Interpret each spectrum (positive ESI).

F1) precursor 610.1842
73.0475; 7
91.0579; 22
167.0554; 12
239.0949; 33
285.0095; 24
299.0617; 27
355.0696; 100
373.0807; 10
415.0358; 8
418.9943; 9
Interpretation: Reads as siloxane background ion. RT = 492 s

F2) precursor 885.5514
533.2612; 3
546.2224; 3
547.2338; 100 = C33H31N4O4+
575.2285; 2
579.2598; 14 = C34H35N4O5+
593.2778; 4
606.2468; 28 = C35H34N4O6+•
607.2548; 100 = C35H35N4O6+
857.5565; 6 = C54H73N4O5+
885.5510; 17 = precursor
Interpretation: [M+H]+ of C55H72N4O6; a weak lead is Pheophytin-b, C=Cc1c(C)c2cc3nc(c4c5[nH]c(cc6nc(cc1[nH]2)C(C=O)=C6CC)c(C)c5C(=O)C4C(=O)OC)C(CCC(=O)OCC=C(C)CCCC(C)CCCC(C)CCCC(C)C)C3C or something close to it. RT = 493 s.
Structure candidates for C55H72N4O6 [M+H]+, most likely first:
Pheophytin-b, C=Cc1c(C)c2cc3nc(c4c5[nH]c(cc6nc(cc1[nH]2)C(C=O)=C6CC)c(C)c5C(=O)C4C(=O)OC)C(CCC(=O)OCC=C(C)CCCC(C)CCCC(C)CCCC(C)C)C3C, p=0.67
something else, p=0.33

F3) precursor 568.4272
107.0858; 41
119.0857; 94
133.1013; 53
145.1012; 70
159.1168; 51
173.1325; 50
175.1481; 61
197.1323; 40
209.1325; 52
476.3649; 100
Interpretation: Low-mass fragments fit 173.1325 C13H17+, 159.1168 C12H15+, 145.1012 C11H13+, 133.1013 C10H13+, 119.0857 C9H11+, 107.0858 C8H11+. Ranked ion formulas (unconfirmed): C36H59NO2P+ (score 0.12, explains 100%). RT = 493 s

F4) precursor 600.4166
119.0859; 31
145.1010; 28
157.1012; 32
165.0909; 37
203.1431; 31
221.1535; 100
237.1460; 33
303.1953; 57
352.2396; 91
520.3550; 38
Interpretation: Low-mass fragments fit 157.1012 C12H13+, 145.1010 C11H13+, 119.0859 C9H11+. RT = 494 s

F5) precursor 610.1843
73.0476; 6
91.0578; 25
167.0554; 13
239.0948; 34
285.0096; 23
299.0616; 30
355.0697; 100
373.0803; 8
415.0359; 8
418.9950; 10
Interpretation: Reads as siloxane background ion. RT = 494 s

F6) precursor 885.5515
519.2389; 2
533.2599; 3
547.2337; 100 = C33H31N4O4+
575.2298; 2
579.2594; 13 = C34H35N4O5+
593.2758; 5 = C35H37N4O5+
606.2462; 27 = C35H34N4O6+•
607.2545; 100 = C35H35N4O6+
857.5579; 6 = C54H73N4O5+
885.5507; 18 = precursor
Interpretation: [M+H]+ of C55H72N4O6; a weak lead is Pheophytin-b, C=Cc1c(C)c2cc3nc(c4c5[nH]c(cc6nc(cc1[nH]2)C(C=O)=C6CC)c(C)c5C(=O)C4C(=O)OC)C(CCC(=O)OCC=C(C)CCCC(C)CCCC(C)CCCC(C)C)C3C or something close to it. RT = 494 s.
Structure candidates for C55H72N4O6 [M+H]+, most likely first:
Pheophytin-b, C=Cc1c(C)c2cc3nc(c4c5[nH]c(cc6nc(cc1[nH]2)C(C=O)=C6CC)c(C)c5C(=O)C4C(=O)OC)C(CCC(=O)OCC=C(C)CCCC(C)CCCC(C)CCCC(C)C)C3C, p=0.67
something else, p=0.33

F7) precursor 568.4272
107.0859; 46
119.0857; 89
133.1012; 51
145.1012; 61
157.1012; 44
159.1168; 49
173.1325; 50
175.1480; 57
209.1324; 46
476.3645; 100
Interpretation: Low-mass fragments fit 173.1325 C13H17+, 159.1168 C12H15+, 157.1012 C12H13+, 145.1012 C11H13+, 133.1012 C10H13+, 119.0857 C9H11+, 107.0859 C8H11+. Ranked ion formulas (unconfirmed): C36H59NO2P+ (score 0.13, explains 100%). RT = 494 s

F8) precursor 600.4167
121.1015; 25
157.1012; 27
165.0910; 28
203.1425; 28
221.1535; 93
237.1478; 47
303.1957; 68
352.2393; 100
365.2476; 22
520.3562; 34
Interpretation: Low-mass fragments fit 157.1012 C12H13+, 121.1015 C9H13+. Ranked ion formulas (unconfirmed): C36H59NO4P+ (score 0.17, explains 100%). RT = 495 s

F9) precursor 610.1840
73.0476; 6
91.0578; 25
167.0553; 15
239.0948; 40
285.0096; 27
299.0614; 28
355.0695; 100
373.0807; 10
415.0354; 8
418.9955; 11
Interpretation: Reads as siloxane background ion. RT = 495 s

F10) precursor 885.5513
546.2266; 3
547.2337; 96 = C33H31N4O4+
575.2254; 2
579.2598; 15 = C34H35N4O5+
592.2679; 2
593.2751; 4 = C35H37N4O5+
606.2468; 25 = C35H34N4O6+•
607.2546; 100 = C35H35N4O6+
857.5562; 6 = C54H73N4O5+
885.5509; 17 = precursor
Interpretation: [M+H]+ of C55H72N4O6; a weak lead is Pheophytin-b, C=Cc1c(C)c2cc3nc(c4c5[nH]c(cc6nc(cc1[nH]2)C(C=O)=C6CC)c(C)c5C(=O)C4C(=O)OC)C(CCC(=O)OCC=C(C)CCCC(C)CCCC(C)CCCC(C)C)C3C or something close to it. RT = 495 s.
Structure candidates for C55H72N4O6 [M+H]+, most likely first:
Pheophytin-b, C=Cc1c(C)c2cc3nc(c4c5[nH]c(cc6nc(cc1[nH]2)C(C=O)=C6CC)c(C)c5C(=O)C4C(=O)OC)C(CCC(=O)OCC=C(C)CCCC(C)CCCC(C)CCCC(C)C)C3C, p=0.67
something else, p=0.33

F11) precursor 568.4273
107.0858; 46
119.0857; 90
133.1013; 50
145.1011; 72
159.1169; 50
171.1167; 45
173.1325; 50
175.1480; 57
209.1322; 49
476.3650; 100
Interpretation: Low-mass fragments fit 173.1325 C13H17+, 171.1167 C13H15+, 159.1169 C12H15+, 145.1011 C11H13+, 133.1013 C10H13+, 119.0857 C9H11+, 107.0858 C8H11+. Ranked ion formulas (unconfirmed): C36H59NO2P+ (score 0.14, explains 100%). RT = 495 s

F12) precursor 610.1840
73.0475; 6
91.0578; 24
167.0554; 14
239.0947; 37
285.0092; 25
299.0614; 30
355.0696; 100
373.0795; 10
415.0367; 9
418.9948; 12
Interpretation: Reads as siloxane background ion. RT = 496 s

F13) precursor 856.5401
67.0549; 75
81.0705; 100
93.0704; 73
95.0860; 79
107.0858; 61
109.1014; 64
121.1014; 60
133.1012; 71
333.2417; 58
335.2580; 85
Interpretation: Low-mass fragments fit 133.1012 C10H13+, 121.1014 C9H13+, 109.1014 C8H13+, 107.0858 C8H11+, 95.0860 C7H11+, 93.0704 C7H9+, 81.0705 C6H9+, 67.0549 C5H7+. RT = 496 s

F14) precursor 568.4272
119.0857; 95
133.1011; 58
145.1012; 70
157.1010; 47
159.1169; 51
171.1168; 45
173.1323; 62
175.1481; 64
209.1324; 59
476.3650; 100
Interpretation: Low-mass fragments fit 173.1323 C13H17+, 171.1168 C13H15+, 159.1169 C12H15+, 157.1010 C12H13+, 145.1012 C11H13+, 133.1011 C10H13+, 119.0857 C9H11+. Ranked ion formulas (unconfirmed): C36H59NO2P+ (score 0.13, explains 100%). RT = 497 s

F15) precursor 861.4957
625.3171; 56 = C27H54KO13+
635.4644; 96 = C36H68KO6+
689.3521; 71 = C32H58KO13+
705.3815; 49 = C33H62KO13+
717.3823; 46 = C34H62KO13+
729.3818; 64 = C35H62KO13+
735.3933; 51 = C34H64KO14+
775.4230; 100 = C37H68KO14+
815.4523; 76 = C40H72KO14+
861.4829; 44
Interpretation: Ion formula probably C42H78KO15+. This ion alone may not settle the call. RT = 497 s

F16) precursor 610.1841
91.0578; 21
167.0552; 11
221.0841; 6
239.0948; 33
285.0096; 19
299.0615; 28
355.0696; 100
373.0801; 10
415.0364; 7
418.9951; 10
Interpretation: Reads as siloxane background ion. RT = 497 s

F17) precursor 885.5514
533.2617; 3
546.2215; 2
547.2336; 96 = C33H31N4O4+
575.2249; 2
579.2603; 12 = C34H35N4O5+
593.2750; 3
606.2466; 27 = C35H34N4O6+•
607.2545; 100 = C35H35N4O6+
857.5587; 5 = C54H73N4O5+
885.5510; 19 = precursor
Interpretation: [M+H]+ of C55H72N4O6; a weak lead is Pheophytin-b, C=Cc1c(C)c2cc3nc(c4c5[nH]c(cc6nc(cc1[nH]2)C(C=O)=C6CC)c(C)c5C(=O)C4C(=O)OC)C(CCC(=O)OCC=C(C)CCCC(C)CCCC(C)CCCC(C)C)C3C or something close to it. RT = 498 s.
Structure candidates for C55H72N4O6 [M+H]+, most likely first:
Pheophytin-b, C=Cc1c(C)c2cc3nc(c4c5[nH]c(cc6nc(cc1[nH]2)C(C=O)=C6CC)c(C)c5C(=O)C4C(=O)OC)C(CCC(=O)OCC=C(C)CCCC(C)CCCC(C)CCCC(C)C)C3C, p=0.67
something else, p=0.33

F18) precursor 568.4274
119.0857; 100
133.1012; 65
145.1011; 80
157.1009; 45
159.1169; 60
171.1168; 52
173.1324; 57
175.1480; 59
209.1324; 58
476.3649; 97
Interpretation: Low-mass fragments fit 173.1324 C13H17+, 171.1168 C13H15+, 159.1169 C12H15+, 157.1009 C12H13+, 145.1011 C11H13+, 133.1012 C10H13+, 119.0857 C9H11+. Ranked ion formulas (unconfirmed): C36H59NO2P+ (score 0.13, explains 100%). RT = 498 s

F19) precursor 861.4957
635.4631; 100 = C39H64NaO5+
649.3189; 76 = C32H50NaO12+
665.3503; 40
689.3513; 80 = C35H54NaO12+
717.3805; 37 = C37H58NaO12+
729.3789; 39 = C38H58NaO12+
735.3948; 60
775.4229; 46 = C40H64NaO13+
797.4423; 31
815.4518; 74 = C43H68NaO13+
Interpretation: Ion formula probably C45H74NaO14+. This ion alone may not settle the call. RT = 498 s

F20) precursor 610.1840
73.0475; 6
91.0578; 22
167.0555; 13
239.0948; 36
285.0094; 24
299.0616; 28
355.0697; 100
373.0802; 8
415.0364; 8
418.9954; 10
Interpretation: Reads as siloxane background ion. RT = 499 s

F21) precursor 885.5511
519.2400; 2
546.2205; 3
547.2338; 100 = C33H31N4O4+
575.2290; 2
579.2604; 12 = C34H35N4O5+
593.2741; 4
606.2468; 26 = C35H34N4O6+•
607.2547; 92 = C35H35N4O6+
857.5552; 5 = C54H73N4O5+
885.5496; 15 = precursor
Interpretation: [M+H]+ of C55H72N4O6; a weak lead is Pheophytin-b, C=Cc1c(C)c2cc3nc(c4c5[nH]c(cc6nc(cc1[nH]2)C(C=O)=C6CC)c(C)c5C(=O)C4C(=O)OC)C(CCC(=O)OCC=C(C)CCCC(C)CCCC(C)CCCC(C)C)C3C or something close to it. Class: Tetrapyrroles and derivatives. RT = 499 s.
Structure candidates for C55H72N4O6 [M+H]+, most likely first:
Pheophytin-b, C=Cc1c(C)c2cc3nc(c4c5[nH]c(cc6nc(cc1[nH]2)C(C=O)=C6CC)c(C)c5C(=O)C4C(=O)OC)C(CCC(=O)OCC=C(C)CCCC(C)CCCC(C)CCCC(C)C)C3C, p=0.67
something else, p=0.33

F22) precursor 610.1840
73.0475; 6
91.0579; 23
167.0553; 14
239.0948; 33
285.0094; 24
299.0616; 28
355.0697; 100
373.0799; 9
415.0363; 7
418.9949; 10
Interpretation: Reads as siloxane background ion. RT = 500 s

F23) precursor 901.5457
545.2178; 15 = C33H29N4O4+
562.2195; 3
563.2283; 68 = C33H31N4O5+
573.2156; 5 = C34H29N4O5+
591.2380; 4
605.2387; 45 = C35H33N4O6+
607.2541; 3
622.2422; 31 = C35H34N4O7+•
623.2493; 100 = C35H35N4O7+
901.5455; 25 = precursor
Interpretation: Ion formula probably C55H73N4O7+. RT = 500 s.
Structure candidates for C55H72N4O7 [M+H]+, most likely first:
C=CC1=C(C)C2=NC1=CC1=NC(=C(CC)C1=CO)C=c1[nH]c3c(c1C)C(=O)C(O)(C(=O)OC)C=3C1=NC(=C2)C(C)C1CCC(=O)OCC=C(C)CCCC(C)CCCC(C)CCCC(C)C, p=0.50
something else, p=0.50

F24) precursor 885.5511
519.2405; 2
533.2601; 3
546.2202; 3
547.2338; 99 = C33H31N4O4+
579.2597; 13 = C34H35N4O5+
593.2778; 5 = C35H37N4O5+
606.2467; 30 = C35H34N4O6+•
607.2546; 100 = C35H35N4O6+
857.5583; 6 = C54H73N4O5+
885.5524; 19 = precursor
Interpretation: [M+H]+ of C55H72N4O6; a weak lead is Pheophytin-b, C=Cc1c(C)c2cc3nc(c4c5[nH]c(cc6nc(cc1[nH]2)C(C=O)=C6CC)c(C)c5C(=O)C4C(=O)OC)C(CCC(=O)OCC=C(C)CCCC(C)CCCC(C)CCCC(C)C)C3C or something close to it. RT = 500 s.
Structure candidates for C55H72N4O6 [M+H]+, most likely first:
Pheophytin-b, C=Cc1c(C)c2cc3nc(c4c5[nH]c(cc6nc(cc1[nH]2)C(C=O)=C6CC)c(C)c5C(=O)C4C(=O)OC)C(CCC(=O)OCC=C(C)CCCC(C)CCCC(C)CCCC(C)C)C3C, p=0.67
something else, p=0.33

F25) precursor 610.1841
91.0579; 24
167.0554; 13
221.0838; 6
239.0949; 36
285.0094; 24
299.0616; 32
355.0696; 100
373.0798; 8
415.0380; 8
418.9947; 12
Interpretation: Reads as siloxane background ion. RT = 501 s

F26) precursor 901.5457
545.2178; 21 = C33H29N4O4+
562.2144; 5
563.2285; 67 = C33H31N4O5+
573.2173; 6
595.2538; 5 = C34H35N4O6+
605.2396; 42 = C35H33N4O6+
621.2310; 5
622.2394; 34
623.2493; 100 = C35H35N4O7+
901.5469; 31 = precursor
Interpretation: [M+H]+ of C55H72N4O7; a weak lead is C=CC1=C(C)C2=NC1=CC1=NC(=C(CC)C1=CO)C=c1[nH]c3c(c1C)C(=O)C(O)(C(=O)OC)C=3C1=NC(=C2)C(C)C1CCC(=O)OCC=C(C)CCCC(C)CCCC(C)CCCC(C)C or something close to it. RT = 501 s.
Structure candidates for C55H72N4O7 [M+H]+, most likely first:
C=CC1=C(C)C2=NC1=CC1=NC(=C(CC)C1=CO)C=c1[nH]c3c(c1C)C(=O)C(O)(C(=O)OC)C=3C1=NC(=C2)C(C)C1CCC(=O)OCC=C(C)CCCC(C)CCCC(C)CCCC(C)C, p=0.50
something else, p=0.50

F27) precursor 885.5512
533.2606; 2
546.2220; 3
547.2337; 95 = C33H31N4O4+
575.2255; 2
579.2599; 13 = C34H35N4O5+
593.2752; 4 = C35H37N4O5+
606.2465; 28 = C35H34N4O6+•
607.2545; 100 = C35H35N4O6+
857.5561; 5 = C54H73N4O5+
885.5496; 17 = precursor
Interpretation: [M+H]+ of C55H72N4O6; a weak lead is Pheophytin-b, C=Cc1c(C)c2cc3nc(c4c5[nH]c(cc6nc(cc1[nH]2)C(C=O)=C6CC)c(C)c5C(=O)C4C(=O)OC)C(CCC(=O)OCC=C(C)CCCC(C)CCCC(C)CCCC(C)C)C3C or something close to it. RT = 502 s.
Structure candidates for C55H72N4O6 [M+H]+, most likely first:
Pheophytin-b, C=Cc1c(C)c2cc3nc(c4c5[nH]c(cc6nc(cc1[nH]2)C(C=O)=C6CC)c(C)c5C(=O)C4C(=O)OC)C(CCC(=O)OCC=C(C)CCCC(C)CCCC(C)CCCC(C)C)C3C, p=0.67
something else, p=0.33

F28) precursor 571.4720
55.0550; 16 = C4H7+
67.0550; 18 = C5H7+
69.0706; 31 = C5H9+
81.0704; 23 = C6H9+
83.0861; 39 = C6H11+
93.0703; 23 = C7H9+
95.0860; 25 = C7H11+
97.1016; 39 = C7H13+
121.1014; 25 = C9H13+
571.4719; 100 = precursor
Interpretation: Ion formula probably C37H63O4+. RT = 502 s

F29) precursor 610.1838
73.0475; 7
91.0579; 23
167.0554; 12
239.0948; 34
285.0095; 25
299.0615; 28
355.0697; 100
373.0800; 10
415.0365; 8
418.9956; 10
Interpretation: Reads as siloxane background ion. RT = 502 s

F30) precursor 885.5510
546.2226; 2
547.2338; 97 = C33H31N4O4+
575.2298; 3
579.2597; 12 = C34H35N4O5+
593.2750; 4
605.2407; 2
606.2464; 29 = C35H34N4O6+•
607.2545; 100 = C35H35N4O6+
857.5542; 6 = C54H73N4O5+
885.5510; 20 = precursor
Interpretation: [M+H]+ of C55H72N4O6; a weak lead is Pheophytin-b, C=Cc1c(C)c2cc3nc(c4c5[nH]c(cc6nc(cc1[nH]2)C(C=O)=C6CC)c(C)c5C(=O)C4C(=O)OC)C(CCC(=O)OCC=C(C)CCCC(C)CCCC(C)CCCC(C)C)C3C or something close to it. RT = 503 s.
Structure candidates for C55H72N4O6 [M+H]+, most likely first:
Pheophytin-b, C=Cc1c(C)c2cc3nc(c4c5[nH]c(cc6nc(cc1[nH]2)C(C=O)=C6CC)c(C)c5C(=O)C4C(=O)OC)C(CCC(=O)OCC=C(C)CCCC(C)CCCC(C)CCCC(C)C)C3C, p=0.67
something else, p=0.33

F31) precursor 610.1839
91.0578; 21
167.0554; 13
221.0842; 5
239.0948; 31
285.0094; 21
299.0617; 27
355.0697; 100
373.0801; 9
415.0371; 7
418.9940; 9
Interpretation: Reads as siloxane background ion. RT = 504 s

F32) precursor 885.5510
519.2388; 2
533.2626; 2
546.2209; 2
547.2337; 97 = C33H31N4O4+
579.2599; 12 = C34H35N4O5+
593.2752; 4
606.2467; 28 = C35H34N4O6+•
607.2546; 100 = C35H35N4O6+
857.5554; 6 = C54H73N4O5+
885.5502; 16 = precursor
Interpretation: [M+H]+ of C55H72N4O6; a weak lead is Pheophytin-b, C=Cc1c(C)c2cc3nc(c4c5[nH]c(cc6nc(cc1[nH]2)C(C=O)=C6CC)c(C)c5C(=O)C4C(=O)OC)C(CCC(=O)OCC=C(C)CCCC(C)CCCC(C)CCCC(C)C)C3C or something close to it. RT = 504 s.
Structure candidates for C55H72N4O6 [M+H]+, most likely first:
Pheophytin-b, C=Cc1c(C)c2cc3nc(c4c5[nH]c(cc6nc(cc1[nH]2)C(C=O)=C6CC)c(C)c5C(=O)C4C(=O)OC)C(CCC(=O)OCC=C(C)CCCC(C)CCCC(C)CCCC(C)C)C3C, p=0.67
something else, p=0.33

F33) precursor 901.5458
545.2189; 19 = C33H29N4O4+
547.2292; 4
562.2172; 6
563.2282; 70 = C33H31N4O5+
573.2087; 7
605.2393; 41 = C35H33N4O6+
621.2299; 4
622.2415; 27 = C35H34N4O7+•
623.2486; 100 = C35H35N4O7+
901.5457; 23 = precursor
Interpretation: [M+H]+ of C55H72N4O7; a weak lead is C=CC1=C(C)C2=NC1=CC1=NC(=C(CC)C1=CO)C=c1[nH]c3c(c1C)C(=O)C(O)(C(=O)OC)C=3C1=NC(=C2)C(C)C1CCC(=O)OCC=C(C)CCCC(C)CCCC(C)CCCC(C)C or something close to it. RT = 505 s.
Structure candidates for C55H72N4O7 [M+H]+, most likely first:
C=CC1=C(C)C2=NC1=CC1=NC(=C(CC)C1=CO)C=c1[nH]c3c(c1C)C(=O)C(O)(C(=O)OC)C=3C1=NC(=C2)C(C)C1CCC(=O)OCC=C(C)CCCC(C)CCCC(C)CCCC(C)C, p=0.50
something else, p=0.50

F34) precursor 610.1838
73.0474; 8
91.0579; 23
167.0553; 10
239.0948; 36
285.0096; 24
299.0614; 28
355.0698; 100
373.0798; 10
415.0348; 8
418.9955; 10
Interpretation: Reads as siloxane background ion. RT = 505 s

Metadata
Species: Pachypodium succulentum
Acquired on: Orbitrap Fusion
Run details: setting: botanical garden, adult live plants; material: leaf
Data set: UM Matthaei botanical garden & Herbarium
